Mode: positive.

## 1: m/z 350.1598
short: 117.0697 [C9H9+] / 208.0683
medium: 60.0812 [C3H10N+] / 144.1019 [C7H14NO2+] / 145.0647 [C10H9O+] / 146.0598 [C9H8NO+] / 161.0596 [C10H9O2+ (loss of C8H15NO4)] / 171.0438 [C11H7O2+ (loss of C7H17NO4)] / 291.0857 [C15H15O6+ (loss of C3H9N)]
tall: 85.0284 [C4H5O2+] / 143.0491 [C10H7O+] / 174.0549 [C10H8NO2+ (loss of C8H16O4)] / 189.0545 [C11H9O3+ (loss of C7H15NO3)] / 207.0651 [C11H11O4+ (loss of C7H13NO2)] / 350.1597 [precursor]
Best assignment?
C18H24NO6+; most likely C18H23NO6 as [M+H]+. No structure assigned. RT = 145 s

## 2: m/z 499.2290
medium: 60.0812 [C3H10N+] / 94.0652 [C6H8N+] / 120.0442 [C7H6NO+] / 144.1016 [C7H14NO2+] / 148.0756 [C9H10NO+] / 158.0601 [C10H8NO+] / 172.0759 [C11H10NO+] / 176.0702 [C10H10NO2+] / 186.0545 [C11H8NO2+] / 212.0706 [C13H10NO2+] / 218.0812 [C12H12NO3+] / 380.1903
tall: 85.0285 [C4H5O2+] / 114.0661 / 130.0651 [C9H8N+] / 200.0703 [C12H10NO2+] / 379.1862 [C19H27N2O6+ (loss of C4H8O4)] / 499.2281 [precursor]
Annotation?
C23H35N2O10+; most likely C23H34N2O10 as [M+H]+. No structure assigned. RT = 146 s.
Structure candidates for C23H34N2O10 [M+H]+, most likely first: 15% C[N+](C)(C)CC(CC(=O)[O-])OC(=O)CCC(=O)c1ccccc1NC1OC(CO)C(O)C(O)C1O (in silico); 85% other

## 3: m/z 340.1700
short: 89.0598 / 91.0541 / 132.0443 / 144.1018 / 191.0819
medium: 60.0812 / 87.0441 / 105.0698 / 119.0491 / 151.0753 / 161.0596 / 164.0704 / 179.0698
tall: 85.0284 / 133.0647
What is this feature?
Ranked ion formulas (unconfirmed): C12H26N3O8+ 0.08. Small ions: 151.0753 C9H11O2+, 105.0698 C8H9+, 87.0441 C4H7O2+, 85.0284 C4H5O2+, 60.0812 C3H10N+. Commonly read as 85.0284 (the acylcarnitine marker), though other structures fit. RT = 147 s

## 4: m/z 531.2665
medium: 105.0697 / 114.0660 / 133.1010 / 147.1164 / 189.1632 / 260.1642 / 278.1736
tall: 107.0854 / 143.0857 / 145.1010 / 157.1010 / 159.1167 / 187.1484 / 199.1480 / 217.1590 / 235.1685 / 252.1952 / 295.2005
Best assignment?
Small ions: 159.1167 C12H15+, 157.1010 C12H13+, 147.1164 C11H15+, 145.1010 C11H13+, 143.0857 C11H11+, 133.1010 C10H13+, 114.0660 C4H8N3O+, 107.0854 C8H11+, 105.0697 C8H9+. RT = 148 s

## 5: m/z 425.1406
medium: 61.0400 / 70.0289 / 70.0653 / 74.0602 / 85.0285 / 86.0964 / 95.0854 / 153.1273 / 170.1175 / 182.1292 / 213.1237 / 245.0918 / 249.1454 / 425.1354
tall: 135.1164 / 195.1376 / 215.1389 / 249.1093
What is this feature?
Losses from the precursor: C6H8O6 to 249.1093. Small ions: 170.1175 C9H16NO2+, 153.1273 C10H17O+, 135.1164 C10H15+, 95.0854 C7H11+, 86.0964 C5H12N+, 85.0285 C4H5O2+, 74.0602 C3H8NO+, 70.0653 C4H8N+, 70.0289 C3H4NO+. RT = 151 s

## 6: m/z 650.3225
medium: 131.0701 [C6H11O3+] / 147.0651 [C6H11O4+] / 175.0963 [C8H15O4+] / 177.1121 [C8H17O4+] / 191.0915 [C8H15O5+] / 207.1222 [C9H19O5+] / 235.1174 [C10H19O6+]
tall: 87.0440 [C4H7O2+] / 89.0597 [C4H9O2+] / 103.0389 [C4H7O3+] / 133.0858 [C6H13O3+] / 429.2326 [C18H37O11+]
Which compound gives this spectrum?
Ion formula probably C26H52NO17+. RT = 153 s

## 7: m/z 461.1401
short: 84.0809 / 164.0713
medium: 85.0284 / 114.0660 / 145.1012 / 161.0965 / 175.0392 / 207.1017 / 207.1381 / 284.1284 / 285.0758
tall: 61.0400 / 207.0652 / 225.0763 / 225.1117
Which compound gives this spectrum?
Ranked ion formulas (unconfirmed): C18H25N2O12+ 0.37. Small ions: 145.1012 C11H13+, 114.0660 C4H8N3O+, 85.0284 C4H5O2+. RT = 153 s

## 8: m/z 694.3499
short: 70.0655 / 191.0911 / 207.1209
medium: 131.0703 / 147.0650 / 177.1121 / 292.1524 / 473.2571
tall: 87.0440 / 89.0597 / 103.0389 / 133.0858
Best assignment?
Small ions: 147.0650 C6H11O4+, 133.0858 C6H13O3+, 131.0703 C6H11O3+, 103.0389 C4H7O3+, 89.0597 C4H9O2+, 87.0440 C4H7O2+. Commonly read as 133.0858 (polyethylene glycol unit), 89.0597 (polyethylene glycol unit), though other structures fit. RT = 161 s

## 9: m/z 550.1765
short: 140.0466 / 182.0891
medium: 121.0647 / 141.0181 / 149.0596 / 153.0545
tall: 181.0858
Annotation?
Ranked ion formulas (unconfirmed): C22H32NO15+ 0.86. Under C22H32NO15+: main product ions: 181.0858 C10H13O3+, 153.0545 C8H9O3+, 149.0596 C9H9O2+, 141.0181 C6H5O4+, 121.0647 C8H9O+. RT = 163 s

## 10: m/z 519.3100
short: 104.0423 / 134.0890 / 473.2576 [C20H41O12+ (loss of CH6N2)]
medium: 87.0441 [C4H7O2+] / 131.0702 [C6H11O3+] / 147.0651 [C6H11O4+] / 175.0966 [C8H15O4+] / 177.1121 [C8H17O4+]
tall: 89.0597 [C4H9O2+] / 103.0389 [C4H7O3+] / 133.0858 [C6H13O3+]
What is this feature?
C21H47N2O12+; most likely C21H43NO12 as [M+NH4]+. No structure assigned. RT = 165 s.
Structure candidates for C21H43NO12 [M+NH4]+, most likely first: 22% NC(=O)OCCOCCOCCOCCOCCOCCOCCOCCOCCOCCO (in silico); 78% other

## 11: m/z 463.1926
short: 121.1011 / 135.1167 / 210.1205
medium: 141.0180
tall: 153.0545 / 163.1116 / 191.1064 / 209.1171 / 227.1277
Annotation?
Ranked ion formulas (unconfirmed): C19H31N2O11+ 0.17. Small ions: 163.1116 C11H15O+, 153.0545 C8H9O3+, 141.0180 C6H5O4+. RT = 166 s

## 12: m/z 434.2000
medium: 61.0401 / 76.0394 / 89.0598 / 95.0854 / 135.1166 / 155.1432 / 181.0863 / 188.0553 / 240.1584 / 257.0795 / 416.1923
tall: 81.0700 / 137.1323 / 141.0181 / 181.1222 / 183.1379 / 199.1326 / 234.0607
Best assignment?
Ranked ion formulas (unconfirmed): C19H32NO10+ 0.77. Under C19H32NO10+: peaks explained: 416.1923 C19H30NO9+, 240.1584 C13H22NO3+, 234.0607 C8H12NO7+, 199.1326 C11H19O3+, 188.0553 C7H10NO5+, 183.1379 C11H19O2+, 181.1222 C11H17O2+, 181.0863 C10H13O3+, 155.1432 C10H19O+, 141.0181 C6H5O4+, 137.1323 C10H17+, 135.1166 C10H15+, 95.0854 C7H11+, 89.0598 C4H9O2+, 81.0700 C6H9+, 76.0394 C2H6NO2+. RT = 167 s

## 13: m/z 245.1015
tall: 61.0400 / 81.0699 [C6H9+ (loss of C5H8O6)] / 121.1011 [C9H13+ (loss of C2H4O6)] / 123.0439 [C7H7O2+ (loss of C4H10O4)] / 130.0498 / 141.0546 [C7H9O3+ (loss of C4H8O3)] / 144.9919 / 145.1009 / 155.0702 [C8H11O3+ (loss of C3H6O3)] / 163.0025 / 163.1116 / 170.0599 / 171.0652 [C8H11O4+ (loss of C3H6O2)] / 173.0959 / 185.0812 [C9H13O4+ (loss of C2H4O2)] / 191.1065 / 213.0755 [C10H13O5+ (loss of CH4O)] / 227.0917 [C11H15O5+ (loss of H2O)]
Best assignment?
Composition C11H17O6+; not identified further. RT = 167 s

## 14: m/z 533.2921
short: 59.0495 [C3H7O+] / 104.0422 / 177.1119 [C8H17O4+] / 191.0914 [C8H15O5+]
medium: 87.0440 [C4H7O2+] / 103.0751 [C5H11O2+] / 131.0701 [C6H11O3+] / 133.0858 [C6H13O3+] / 147.0651 [C6H11O4+] / 235.1174 [C10H19O6+]
tall: 89.0596 [C4H9O2+] / 103.0388 [C4H7O3+]
Identity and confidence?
Ion formula probably C24H46NaO11+. This spectrum alone may not be enough to confirm it. RT = 168 s.
Structure candidates for C24H46O11 [M+Na]+, most likely first: 12% CCCCCCCC(=O)OCCOCCOCCOCCOCCOCCOCCOCC(=O)O; 6% CCCCC(CC)C(=O)OCCOCCOCCOCCOCCOCCOCCOCC(=O)O; 82% other

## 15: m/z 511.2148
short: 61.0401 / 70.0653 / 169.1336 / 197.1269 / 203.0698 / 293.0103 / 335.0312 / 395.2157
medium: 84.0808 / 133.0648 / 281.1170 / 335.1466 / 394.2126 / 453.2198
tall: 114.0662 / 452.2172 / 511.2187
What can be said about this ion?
Small ions: 169.1336 C9H17N2O+, 114.0662 C4H8N3O+, 84.0808 C5H10N+, 70.0653 C4H8N+. Commonly read as 84.0808 (lysine or pipecolate immonium), though other structures fit. RT = 168 s

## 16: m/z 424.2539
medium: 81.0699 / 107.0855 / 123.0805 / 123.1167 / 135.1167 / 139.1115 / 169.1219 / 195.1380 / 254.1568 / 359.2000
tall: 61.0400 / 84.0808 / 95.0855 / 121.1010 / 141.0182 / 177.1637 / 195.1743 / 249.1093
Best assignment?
Small ions: 169.1219 C10H17O2+, 141.0182 C6H5O4+, 139.1115 C9H15O+, 135.1167 C10H15+, 123.1167 C9H15+, 123.0805 C8H11O+, 121.1010 C9H13+, 107.0855 C8H11+, 95.0855 C7H11+, 84.0808 C5H10N+, 81.0699 C6H9+. Commonly read as 84.0808 (lysine or pipecolate immonium), though other structures fit. RT = 169 s

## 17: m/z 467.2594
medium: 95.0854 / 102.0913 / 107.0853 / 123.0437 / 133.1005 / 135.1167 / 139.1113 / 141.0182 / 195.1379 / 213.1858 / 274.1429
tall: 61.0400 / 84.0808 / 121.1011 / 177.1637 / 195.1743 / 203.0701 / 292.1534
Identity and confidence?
Small ions: 141.0182 C6H5O4+, 139.1113 C9H15O+, 135.1167 C10H15+, 133.1005 C10H13+, 123.0437 C7H7O2+, 121.1011 C9H13+, 107.0853 C8H11+, 102.0913 C5H12NO+, 95.0854 C7H11+, 84.0808 C5H10N+. Commonly read as 84.0808 (lysine or pipecolate immonium), though other structures fit. RT = 170 s

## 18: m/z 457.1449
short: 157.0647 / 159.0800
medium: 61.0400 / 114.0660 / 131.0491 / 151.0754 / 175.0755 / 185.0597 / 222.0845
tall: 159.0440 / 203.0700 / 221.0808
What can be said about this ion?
Small ions: 151.0754 C9H11O2+, 114.0660 C4H8N3O+. RT = 170 s

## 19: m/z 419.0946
short: 137.0596 [C8H9O2+] / 149.0960 [C10H13O+]
medium: 81.0700 [C6H9+] / 114.0662 / 121.1013 [C9H13+] / 137.1325 [C10H17+] / 141.0181 [C6H5O4+] / 153.0547 [C8H9O3+] / 163.1118 [C11H15O+] / 207.1015 [C12H15O3+] / 225.1118 [C12H17O4+ (loss of C6H3NaO6)] / 244.0664
tall: 191.1066 [C12H15O2+] / 209.1171 [C12H17O3+] / 227.1279 / 243.0625 [C12H12NaO4+ (loss of C6H8O6)]
Annotation?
C18H20NaO10+; most likely C18H20O10 as [M+Na]+. No structure assigned. This ion alone may not settle the call. RT = 170 s

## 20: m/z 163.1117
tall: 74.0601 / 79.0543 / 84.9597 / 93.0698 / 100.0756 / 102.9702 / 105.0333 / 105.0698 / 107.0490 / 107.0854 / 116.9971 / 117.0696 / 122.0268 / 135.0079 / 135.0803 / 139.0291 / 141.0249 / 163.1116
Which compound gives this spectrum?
Losses from the precursor: C2H4 to 135.0803, C2H6O to 117.0696, C4H8 to 107.0490. Small ions: 135.0803 C9H11O+, 117.0696 C9H9+, 107.0854 C8H11+, 107.0490 C7H7O+, 105.0698 C8H9+, 93.0698 C7H9+, 79.0543 C6H7+. RT = 172 s

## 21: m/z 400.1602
short: 172.0839
medium: 133.0282 [C8H5O2+] / 143.0854 [C11H11+] / 145.1011 [C11H13+] / 153.0698 [C12H9+] / 190.0942 / 223.0942 / 263.1273 [C15H19O4+ (loss of C3H7NO5)]
tall: 171.0803 [C12H11O+] / 189.0908 [C12H13O2+] / 207.1014 [C12H15O3+ (loss of C6H11NO6)]
Best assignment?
[M+NH4]+ of C18H22O9; a weak lead is CC(CCC1OC(=O)c2ccccc21)OC1OC(C(=O)O)C(O)C(O)C1O or something close to it. RT = 177 s.
Structure candidates for C18H22O9 [M+NH4]+, most likely first: 41% CC(CCC1OC(=O)c2ccccc21)OC1OC(C(=O)O)C(O)C(O)C1O; 4% CCCCC1(OC2OC(C(=O)O)C(O)C(O)C2O)OC(=O)c2ccccc21; 55% other

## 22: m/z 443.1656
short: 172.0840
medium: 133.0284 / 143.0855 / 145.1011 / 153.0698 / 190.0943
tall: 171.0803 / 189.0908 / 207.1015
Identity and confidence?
Ranked ion formulas (unconfirmed): C19H27N2O10+ 0.73. Top candidate: [M+H]+ of C19H26N2O10. Under C19H27N2O10+: main product ions: 207.1015 C12H15O3+, 189.0908 C12H13O2+, 171.0803 C12H11O+, 153.0698 C12H9+, 145.1011 C11H13+, 143.0855 C11H11+, 133.0284 C8H5O2+. RT = 177 s

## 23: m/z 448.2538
medium: 81.0698 [C6H9+] / 109.1010 [C8H13+] / 135.1167 [C10H15+] / 141.0183 [C6H5O4+] / 145.1012 [C11H13+] / 149.0954 [C10H13O+] / 159.1167 [C12H15+] / 184.0967 [C9H14NO3+] / 198.0839 / 201.1635 [C15H21+] / 219.1408 / 254.1198 / 448.2547 [precursor]
tall: 85.0284 [C4H5O2+] / 197.0806 [C10H13O4+] / 219.1744 [C15H23O+] / 255.0648 / 277.0373
Identity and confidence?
Composition C21H38NO9+; not identified further. A better scan would help confirm this. RT = 178 s

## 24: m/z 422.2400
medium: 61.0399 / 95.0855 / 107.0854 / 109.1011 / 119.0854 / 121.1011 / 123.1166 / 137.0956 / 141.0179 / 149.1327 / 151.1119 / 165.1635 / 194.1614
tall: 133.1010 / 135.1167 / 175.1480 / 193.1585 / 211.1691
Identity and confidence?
Small ions: 165.1635 C12H21+, 151.1119 C10H15O+, 149.1327 C11H17+, 137.0956 C9H13O+, 135.1167 C10H15+, 133.1010 C10H13+, 123.1166 C9H15+, 121.1011 C9H13+, 119.0854 C9H11+, 109.1011 C8H13+, 107.0854 C8H11+, 95.0855 C7H11+. RT = 190 s

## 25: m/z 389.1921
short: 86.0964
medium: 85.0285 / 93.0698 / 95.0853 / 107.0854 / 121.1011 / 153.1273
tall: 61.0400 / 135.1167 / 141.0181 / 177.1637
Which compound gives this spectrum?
Ranked ion formulas (unconfirmed): C17H29N2O8+ 0.17. Small ions: 153.1273 C10H17O+, 141.0181 C6H5O4+, 135.1167 C10H15+, 121.1011 C9H13+, 107.0854 C8H11+, 95.0853 C7H11+, 93.0698 C7H9+, 85.0285 C4H5O2+. RT = 191 s

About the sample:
Species: Homo sapiens
Acquired on: Q Exactive
Preparation in this study: Urine analyzed by C18 reversed-phase UHPLC on a Q Exactive mass spectrometer in positive ionization mode.
Material: urine
Clinical group: type 1 diabetes
Method: C18 RP-UHPLC positive mode, Q Exactive
Project: SEED Grants - - Urine
Accession: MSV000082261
